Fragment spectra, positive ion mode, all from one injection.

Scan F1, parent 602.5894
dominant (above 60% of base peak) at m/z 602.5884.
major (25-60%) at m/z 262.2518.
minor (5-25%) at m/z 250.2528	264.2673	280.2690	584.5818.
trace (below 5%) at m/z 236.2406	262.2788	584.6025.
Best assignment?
Tentatively the lipid Cer 40:2;O2 (C40H77NO3, [M+H-H2O]+). Retention time: 8.1 min.
Fragment ions: 250.2528 C17H32N+; 262.2518 C18H32N+; 602.5884 C40H76NO2+ (precursor)

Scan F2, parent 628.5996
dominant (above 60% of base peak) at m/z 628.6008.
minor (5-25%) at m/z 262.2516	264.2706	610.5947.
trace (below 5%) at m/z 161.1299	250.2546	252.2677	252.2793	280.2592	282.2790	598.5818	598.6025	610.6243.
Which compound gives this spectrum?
Composition C42H78NO2+; not identified further. Retention time: 8.1 min.
Fragment ions: 250.2546 C17H32N+; 264.2706 C18H34N+; 282.2790 C18H36NO+; 610.5947 C42H76NO+ (H2O lost); 628.6008 C42H78NO2+ (precursor)

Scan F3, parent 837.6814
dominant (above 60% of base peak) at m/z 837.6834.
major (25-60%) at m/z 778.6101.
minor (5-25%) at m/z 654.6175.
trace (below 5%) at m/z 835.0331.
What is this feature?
Likely formula C47H95N2O6P ([M+Na]+, ion C47H95N2NaO6P+). Retention time: 8.2 min.
Fragment ions: 778.6101 C44H86NNaO6P+ (C3H9N lost); 837.6834 C47H95N2NaO6P+ (precursor)

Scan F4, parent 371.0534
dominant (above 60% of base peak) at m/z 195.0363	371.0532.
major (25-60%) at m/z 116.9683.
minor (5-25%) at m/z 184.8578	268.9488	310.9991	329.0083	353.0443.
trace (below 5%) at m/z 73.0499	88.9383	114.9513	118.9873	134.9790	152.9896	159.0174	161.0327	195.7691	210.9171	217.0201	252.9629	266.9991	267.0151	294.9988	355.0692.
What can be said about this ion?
Likely metal adduct ion. Retention time: 8.3 min.

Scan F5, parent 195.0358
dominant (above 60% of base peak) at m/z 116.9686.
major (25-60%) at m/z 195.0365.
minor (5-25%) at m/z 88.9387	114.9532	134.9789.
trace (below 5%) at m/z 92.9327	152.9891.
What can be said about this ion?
Likely inorganic or metal-containing ion. Retention time: 8.4 min.

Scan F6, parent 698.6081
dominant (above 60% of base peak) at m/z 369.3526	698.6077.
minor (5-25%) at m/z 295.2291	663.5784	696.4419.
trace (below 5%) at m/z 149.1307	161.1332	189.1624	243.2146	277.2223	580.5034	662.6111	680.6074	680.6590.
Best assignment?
Ion formula probably C45H80NO4+. This scan alone may not settle the call. Retention time: 8.5 min.
Fragment ions: 369.3526 C27H45+; 698.6077 C45H80NO4+ (precursor)

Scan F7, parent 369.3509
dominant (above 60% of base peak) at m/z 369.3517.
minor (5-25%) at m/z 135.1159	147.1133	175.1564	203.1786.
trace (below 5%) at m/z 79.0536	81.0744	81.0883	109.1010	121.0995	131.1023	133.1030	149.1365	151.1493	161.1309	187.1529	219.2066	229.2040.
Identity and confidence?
Ion formula probably C27H45+. Retention time: 8.5 min.

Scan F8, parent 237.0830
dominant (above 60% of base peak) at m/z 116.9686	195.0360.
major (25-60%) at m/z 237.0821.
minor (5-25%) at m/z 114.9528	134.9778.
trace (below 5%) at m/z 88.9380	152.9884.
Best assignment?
Likely calcium adduct ion: CaC8H21O3S+. Retention time: 8.6 min.

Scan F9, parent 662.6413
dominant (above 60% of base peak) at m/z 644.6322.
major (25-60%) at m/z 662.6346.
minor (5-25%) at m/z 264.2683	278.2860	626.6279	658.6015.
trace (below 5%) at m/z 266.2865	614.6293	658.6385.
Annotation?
Tentatively the lipid Cer 43:2;O2 (C43H83NO3, [M+H]+). Retention time: 8.6 min.
Fragment ions: 264.2683 C18H34N+; 278.2860 C19H36N+; 626.6279 C43H80NO+ (2 H2O lost); 644.6322 C43H82NO2+ (H2O lost)

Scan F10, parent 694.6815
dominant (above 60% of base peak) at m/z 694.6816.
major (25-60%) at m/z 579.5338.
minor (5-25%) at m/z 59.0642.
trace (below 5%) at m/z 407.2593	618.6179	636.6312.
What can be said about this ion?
Likely inorganic or metal-containing ion. Retention time: 8.7 min.

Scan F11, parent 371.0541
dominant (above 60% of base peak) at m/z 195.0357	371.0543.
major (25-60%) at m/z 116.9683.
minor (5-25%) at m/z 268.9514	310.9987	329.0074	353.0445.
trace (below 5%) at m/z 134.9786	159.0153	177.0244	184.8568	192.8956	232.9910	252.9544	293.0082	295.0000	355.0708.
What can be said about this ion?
Likely metal adduct ion. Retention time: 8.7 min.

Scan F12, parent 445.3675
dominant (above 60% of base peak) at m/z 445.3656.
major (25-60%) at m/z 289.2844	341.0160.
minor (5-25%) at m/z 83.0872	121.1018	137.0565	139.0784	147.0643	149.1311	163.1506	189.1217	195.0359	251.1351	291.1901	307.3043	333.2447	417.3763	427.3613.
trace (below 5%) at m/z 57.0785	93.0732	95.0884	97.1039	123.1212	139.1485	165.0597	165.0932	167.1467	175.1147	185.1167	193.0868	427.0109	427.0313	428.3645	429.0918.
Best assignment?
Ion formula probably C29H49O3+. This scan alone may not settle the call. Retention time: 8.8 min.

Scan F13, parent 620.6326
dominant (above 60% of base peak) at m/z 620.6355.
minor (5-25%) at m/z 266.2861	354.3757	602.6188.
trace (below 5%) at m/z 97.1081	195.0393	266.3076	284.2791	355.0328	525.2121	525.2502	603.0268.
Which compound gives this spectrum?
Composition C41H82NO2+; not identified further. This scan alone may not settle the call. Retention time: 8.8 min.

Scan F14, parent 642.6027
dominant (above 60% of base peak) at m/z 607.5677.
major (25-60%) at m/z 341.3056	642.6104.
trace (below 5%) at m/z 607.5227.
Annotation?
Ion formula probably C39H80NO5+. Retention time: 8.8 min.
Fragment ions: 341.3056 C21H41O3+; 607.5677 C39H75O4+ (H2O + NH3 lost); 642.6104 C39H80NO5+ (precursor)

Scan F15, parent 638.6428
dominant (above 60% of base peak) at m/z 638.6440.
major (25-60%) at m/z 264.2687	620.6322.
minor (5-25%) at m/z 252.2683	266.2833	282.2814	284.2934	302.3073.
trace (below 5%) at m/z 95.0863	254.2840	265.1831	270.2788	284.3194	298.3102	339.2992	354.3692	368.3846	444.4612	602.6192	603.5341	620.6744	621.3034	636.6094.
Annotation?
Likely formula C41H83NO3 ([M+H]+, ion C41H84NO3+). Retention time: 8.9 min.
Fragment ions: 252.2683 C17H34N+; 254.2840 C17H36N+; 264.2687 C18H34N+; 266.2833 C18H36N+; 270.2788 C17H36NO+; 302.3073 C18H40NO2+; 620.6322 C41H82NO2+ (H2O lost); 638.6440 C41H84NO3+ (precursor)

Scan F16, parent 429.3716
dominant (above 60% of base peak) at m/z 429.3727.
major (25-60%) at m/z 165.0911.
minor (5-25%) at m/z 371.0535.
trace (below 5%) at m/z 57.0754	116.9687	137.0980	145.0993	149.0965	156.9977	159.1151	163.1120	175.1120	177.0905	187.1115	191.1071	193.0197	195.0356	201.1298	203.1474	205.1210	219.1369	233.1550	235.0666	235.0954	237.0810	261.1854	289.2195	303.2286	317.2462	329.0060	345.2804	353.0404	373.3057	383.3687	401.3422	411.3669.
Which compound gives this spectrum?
Likely formula C29H48O2 ([M+H]+, ion C29H49O2+). Retention time: 9.1 min.
Fragment ions: 149.0965 C10H13O+; 163.1120 C11H15O+; 165.0911 C10H13O2+; 175.1120 C12H15O+; 177.0905 C11H13O2+; 191.1071 C12H15O2+; 401.3422 C27H45O2+ (C2H4 lost); 429.3727 C29H49O2+ (precursor)
Possible structures for C29H48O2 [M+H]+ (probability): Cc1c(C)c2c(c(C)c1O)CCC(C)(C=CCC(C)CCCC(C)CCCC(C)C)O2 (0.25); C=C(C)C(CCC(C)CCCC(C)C)CCC1(C)CCc2c(C)c(O)c(C)c(C)c2O1 (0.03); none of these (0.72)

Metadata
Organism: Homo sapiens
Method: QTOF positive mode
Material: plasma
Study: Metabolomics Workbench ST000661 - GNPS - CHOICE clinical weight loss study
